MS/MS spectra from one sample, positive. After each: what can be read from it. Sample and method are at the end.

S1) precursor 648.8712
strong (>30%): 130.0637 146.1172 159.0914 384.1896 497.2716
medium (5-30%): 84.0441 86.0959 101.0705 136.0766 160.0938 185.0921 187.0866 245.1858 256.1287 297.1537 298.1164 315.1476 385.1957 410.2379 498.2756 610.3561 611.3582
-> By mass alone: 159.0914 C10H11N2+, 146.1172 C7H16NO2+, 101.0705 C4H9N2O+, 86.0959 C5H12N+, 84.0441 C4H6NO+. No formula scored well. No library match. It comes off at 273 s.

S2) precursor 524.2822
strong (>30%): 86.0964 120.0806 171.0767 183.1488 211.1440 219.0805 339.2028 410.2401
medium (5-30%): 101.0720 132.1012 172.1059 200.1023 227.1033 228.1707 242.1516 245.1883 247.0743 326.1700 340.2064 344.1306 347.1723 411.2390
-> By mass alone: 132.1012 C6H14NO2+, 120.0806 C8H10N+, 86.0964 C5H12N+. No formula scored well. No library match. It comes off at 275 s.

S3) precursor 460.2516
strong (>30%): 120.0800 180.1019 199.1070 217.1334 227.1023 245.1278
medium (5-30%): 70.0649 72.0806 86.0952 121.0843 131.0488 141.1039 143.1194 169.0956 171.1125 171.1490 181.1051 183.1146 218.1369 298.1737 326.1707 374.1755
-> By mass alone: 171.1490 C9H19N2O+, 171.1125 C8H15N2O2+, 120.0800 C8H10N+, 72.0806 C4H10N+, 70.0649 C4H8N+. No formula scored well. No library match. It comes off at 269 s.

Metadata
Species: Mus musculus
Acquired on: impact
Method: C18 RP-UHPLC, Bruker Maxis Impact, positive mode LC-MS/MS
